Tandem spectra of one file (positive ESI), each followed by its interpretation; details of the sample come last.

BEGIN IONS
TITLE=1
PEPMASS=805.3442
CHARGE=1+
283.1326 999 C18H19O3+
311.1270 586 C19H19O4+
237.1276 534 C17H17O+
343.1543 404 C20H23O5+
269.1167 364 C17H17O3+
265.1223 344 C18H17O2+
239.1431 288 C17H19O+
253.1231 248 C17H17O2+
223.1114 235 C16H15O+
255.1371 229 C17H19O2+
371.1502 225 C21H23O6+
297.1483 210 C19H21O3+
285.1479 189 C18H21O3+
403.2101 146 C23H31O6+
209.1317 144 C16H17+
329.1381 137 C19H21O5+
225.1273 136 C16H17O+
271.1328 116 C17H19O3+
END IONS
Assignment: Tentative composition C44H53O14+. Another ion of the same compound would help confirm this. RT 2.3 min.

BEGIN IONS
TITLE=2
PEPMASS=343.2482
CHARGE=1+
81.0698 999 C6H9+
71.0845 695 C5H11+
83.0857 694 C6H11+
57.0693 678 C4H9+
67.0539 639 C5H7+
284.2657 545
135.1165 512 C10H15+
269.2111 499 C16H29O3+ loss of C3H6O2
149.1322 464 C11H17+
97.1001 462 C7H13+
181.1588 446 C12H21O+
69.0687 440
85.1008 401 C6H13+
109.1006 377 C8H13+
193.0475 374
55.0532 360 C4H7+
121.1010 333 C9H13+
111.0787 290
END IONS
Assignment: Tentative composition C19H35O5+. A better scan would help confirm this. RT 2.2 min.
Chance of each structure for C19H34O5 [M+H]+: 15% 2-(hydroxymethyl)-1,4-dioxacycloicosane-5,20-dione, O=C1CCCCCCCCCCCCCCC(=O)OC(CO)CO1; 5% 3-hydroxy-1,5-dioxacyclohenicosane-6,21-dione, O=C1CCCCCCCCCCCCCCC(=O)OCC(O)CO1; 80% something else

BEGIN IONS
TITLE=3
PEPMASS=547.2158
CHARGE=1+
161.0956 999 C11H13O+
143.0846 775 C11H11+
189.0905 687 C12H13O2+
213.0901 506 C14H13O2+
231.1012 387 C14H15O3+
71.0485 378 C4H7O+
43.0180 376 C2H3O+
147.0800 372 C10H11O+
215.1063 299 C14H15O2+
249.1096 287
299.0872 277
146.0717 273 C10H10O+•
119.0847 267 C9H11+
233.0817 265 C13H13O4+
205.0855 263 C12H13O3+
185.0962 247 C13H13O+
271.0941 234
83.0127 199 C4H3O2+
END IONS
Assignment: Tentative composition C28H35O11+. RT 2.2 min.

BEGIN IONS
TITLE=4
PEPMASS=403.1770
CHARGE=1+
343.1538 999 C20H23O5+ loss of C2H4O2
283.1324 514 C18H19O3+
311.1270 400 C19H19O4+ loss of C3H8O3
325.1422 285 C20H21O4+ loss of C2H6O3
371.1488 257 C21H23O6+ loss of CH4O
403.1743 226 C22H27O7+ (precursor)
265.1213 164 C18H17O2+
297.1469 161 C19H21O3+
315.1586 115 C19H23O4+ loss of C3H4O3
237.1268 74 C17H17O+
239.1427 66 C17H19O+
255.1380 65 C17H19O2+
375.1818 51
285.1477 46 C18H21O3+
269.0787 38
312.1301 36
313.1433 36
344.1580 34
END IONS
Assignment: Tentative composition C22H27O7+. RT 2.3 min.
Chance of each structure for C22H26O7 [M+H]+: 20% C=C1CC23CC1CCC2C12OC(=O)C(C)(C4OC4C1OC(C)=O)C2C3C(=O)OC; 9% COC(=O)C1C2C3(CCC(OC(C)=O)C2(C)C(=O)O3)C2CCC3=C(C)C(=O)C12C3; 4% C=C1CC23CC1(OC(C)=O)CCC2C12CCC(=O)C(C)(C(=O)O1)C2C3C(=O)OC; 67% something else

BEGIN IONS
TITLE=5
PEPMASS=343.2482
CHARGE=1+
343.2479 999 C19H35O5+ (precursor)
269.2109 261 C16H29O3+ loss of C3H6O2
325.2377 125 C19H33O4+ loss of H2O
93.0690 67 C7H9+
95.0855 50 C7H11+
241.2167 49 C15H29O2+
97.0659 44
205.1939 44 C15H25+
98.9822 43
198.0789 42
57.0703 42 C4H9+
158.1080 41 C12H14+•
151.1132 40
193.0477 39
129.0912 37 C7H13O2+
81.0704 36 C6H9+
284.2644 35
135.1158 34 C10H15+
END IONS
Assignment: Tentative composition C19H35O5+. RT 2.2 min.
Chance of each structure for C19H34O5 [M+H]+: 38% 2-(hydroxymethyl)-1,4-dioxacycloicosane-5,20-dione, O=C1CCCCCCCCCCCCCCC(=O)OC(CO)CO1; 6% 2,2,14,14-tetramethyl-8-oxopentadecanedioic acid, CC(C)(CCCCCC(=O)CCCCCC(C)(C)C(=O)O)C(=O)O; 6% 16-(oxiran-2-ylmethoxy)-16-oxohexadecanoic acid, O=C(O)CCCCCCCCCCCCCCC(=O)OCC1CO1; 50% something else

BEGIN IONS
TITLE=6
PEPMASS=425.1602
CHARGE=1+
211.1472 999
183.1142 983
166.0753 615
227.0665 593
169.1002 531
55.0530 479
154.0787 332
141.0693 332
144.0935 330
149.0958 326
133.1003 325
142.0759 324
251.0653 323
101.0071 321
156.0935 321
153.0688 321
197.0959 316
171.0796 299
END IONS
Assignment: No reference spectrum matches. No formula scored well. Low-mass fragments fit 169.1002 C13H13+, 149.0958 C10H13O+, 141.0693 C11H9+, 133.1003 C10H13+. RT 2.3 min.

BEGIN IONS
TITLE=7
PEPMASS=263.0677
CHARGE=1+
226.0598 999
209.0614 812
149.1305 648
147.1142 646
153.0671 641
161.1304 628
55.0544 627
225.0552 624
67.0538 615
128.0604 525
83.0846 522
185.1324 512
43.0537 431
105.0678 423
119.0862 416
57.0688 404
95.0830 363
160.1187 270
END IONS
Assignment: Ion formula C15H12NaO3+; adduct and structure open. A better scan would help confirm this. RT 2.2 min.

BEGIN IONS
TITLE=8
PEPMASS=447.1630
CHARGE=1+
111.0413 999 C4H8NaO2+
83.0491 757 C5H7O+
209.0806 725 C11H13O4+
347.1100 336
303.0833 121 C14H16NaO6+
215.0666 119 C11H12NaO3+
291.1217 89 C16H19O5+
89.0593 87 C4H9O2+
447.1644 66 C21H28NaO9+ (precursor)
151.0758 59 C9H11O2+
55.0538 58 C4H7+
43.0171 53 C2H3O+
179.0707 43 C10H11O3+
111.0038 40
137.0590 40 C8H9O2+
231.0623 38
147.0436 35
111.0947 32
END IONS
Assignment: C21H28NaO9+; most likely C21H28O9 as [M+Na]+. No structure assigned. RT 2.2 min.
Chance of each structure for C21H28O9 [M+Na]+: 16% CC=C(C)C(=O)OC(c1cc(OC)c2c(c1)OCO2)C(C)OC(=O)C(C)(O)C(C)O (in silico); 84% something else

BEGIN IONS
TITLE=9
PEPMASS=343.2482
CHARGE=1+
69.0693 999 C5H9+
43.0536 685 C3H7+
41.0378 558 C3H5+
79.0539 496 C6H7+
93.0694 474 C7H9+
67.0550 450 C5H7+
57.0330 332 C3H5O+
193.0485 322
57.0699 298 C4H9+
55.0537 290 C4H7+
135.1157 266 C10H15+
109.0992 252
81.0695 244 C6H9+
73.0276 227 C3H5O2+
43.0173 215 C2H3O+
91.0526 215
44.0570 179
153.1266 159 C10H17O+
END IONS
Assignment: C19H35O5+; most likely C19H34O5 as [M+H]+. No structure assigned. A better scan would help confirm this. RT 2.2 min.

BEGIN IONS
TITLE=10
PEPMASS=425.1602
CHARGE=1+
43.0177 999 C2H3O+
161.0959 739 C11H13O+
146.0726 548 C10H10O+•
43.0537 484 C3H7+
189.0901 400 C12H13O2+
143.0858 378 C11H11+
171.0797 351 C12H11O+
147.0800 330 C10H11O+
174.0682 302
183.1160 236 C14H15+
205.0862 222 C12H13O3+
227.0670 218
119.0847 175 C9H11+
249.1098 165
179.1065 165 C11H15O2+
71.0485 160 C4H7O+
145.0650 158 C10H9O+
211.1496 158
END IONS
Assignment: Tentative composition C24H25O7+. RT 2.3 min.

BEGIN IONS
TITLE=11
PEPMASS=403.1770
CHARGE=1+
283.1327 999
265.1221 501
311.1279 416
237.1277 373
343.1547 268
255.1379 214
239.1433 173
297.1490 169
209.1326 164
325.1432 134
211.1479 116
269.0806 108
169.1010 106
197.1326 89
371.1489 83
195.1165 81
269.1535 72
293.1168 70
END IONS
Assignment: Reads as calcium adduct ion (CaC15H36O7Cl+). RT 2.3 min.

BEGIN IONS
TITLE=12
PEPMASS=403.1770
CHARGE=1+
343.1542 999 C20H23O5+ loss of C2H4O2
283.1330 479 C18H19O3+
311.1279 444 C19H19O4+ loss of C3H8O3
403.1758 261 C22H27O7+ (precursor)
371.1492 252 C21H23O6+ loss of CH4O
325.1435 230 C20H21O4+ loss of C2H6O3
297.1486 148 C19H21O3+
265.1224 145 C18H17O2+
315.1593 80 C19H23O4+ loss of C3H4O3
255.1379 69 C17H19O2+
239.1429 63 C17H19O+
269.0811 56 C16H13O4+
237.1275 55 C17H17O+
269.1542 39
313.1436 37
375.1812 36
344.1570 31
END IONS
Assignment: Tentative composition C22H27O7+. RT 2.3 min.
Chance of each structure for C22H26O7 [M+H]+: 20% C=C1CC23CC1CCC2C12OC(=O)C(C)(C4OC4C1OC(C)=O)C2C3C(=O)OC; 9% COC(=O)C1C2C3(CCC(OC(C)=O)C2(C)C(=O)O3)C2CCC3=C(C)C(=O)C12C3; 4% C=C1CC23CC1(OC(C)=O)CCC2C12CCC(=O)C(C)(C(=O)O1)C2C3C(=O)OC; 67% something else

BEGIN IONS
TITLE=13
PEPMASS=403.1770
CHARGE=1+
237.1273 999 C17H17O+
167.0851 959 C13H11+
195.0799 853 C14H11O+
209.1319 808 C16H17+
169.1001 535 C13H13+
195.1162 526 C15H15+
181.1012 517 C14H13+
183.1160 470 C14H15+
179.0850 450 C14H11+
155.0847 333 C12H11+
194.1077 322 C15H14+•
197.1317 290 C15H17+
265.1219 282 C18H17O2+
223.1105 279 C16H15O+
180.0930 251 C14H12+•
154.0774 250 C12H10+•
197.0960 238 C14H13O+
105.0696 232 C8H9+
END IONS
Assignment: Tentative composition C22H27O7+. Another ion of the same compound would help confirm this. RT 2.3 min.

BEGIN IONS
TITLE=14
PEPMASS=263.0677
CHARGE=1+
67.0537 999 C5H7+
95.0856 427
77.0385 367 C6H5+
107.0851 272
79.0528 253
81.0705 244
70.9796 240
65.0376 205 C5H5+
55.0539 180 C4H7+
152.0599 152
93.0696 138 C7H9+
56.0210 125
209.0582 107 C14H9O2+ loss of CH3NaO
144.9957 105
105.0315 105 C5H6NaO+
210.0609 104
123.0141 100
153.0706 98
END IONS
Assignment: C15H12NaO3+; most likely C15H12O3 as [M+Na]+. No structure assigned. A better scan would help confirm this. RT 2.2 min.
Chance of each structure for C15H12O3 [M+Na]+: 20% Methyl 2-benzoylbenzoate, COC(=O)c1ccccc1C(=O)c1ccccc1; 4% 3-methoxy-3-phenyl-2-benzofuran-1-one, COC1(c2ccccc2)OC(=O)c2ccccc21; 76% something else

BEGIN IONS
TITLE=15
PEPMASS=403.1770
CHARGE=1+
237.1275 999 C17H17O+
209.1325 948 C16H17+
169.1010 928 C13H13+
195.0803 862 C14H11O+
155.0855 765 C12H11+
167.0855 758 C13H11+
195.1165 699 C15H15+
179.0853 660 C14H11+
181.1008 610 C14H13+
183.1166 476 C14H15+
223.1111 418 C16H15O+
265.1221 390 C18H17O2+
182.1084 378 C14H14+•
197.1323 360 C15H17+
165.0694 325 C13H9+
180.0931 324 C14H12+•
194.1088 324 C15H14+•
222.1034 310 C16H14O+•
END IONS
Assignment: Tentative composition C22H27O7+. Another ion of the same compound would help confirm this. RT 2.3 min.

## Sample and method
Organism: Thapsia garganica
Preparation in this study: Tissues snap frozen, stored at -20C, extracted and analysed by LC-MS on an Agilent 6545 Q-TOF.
Title: Thapsia Chemical Defense
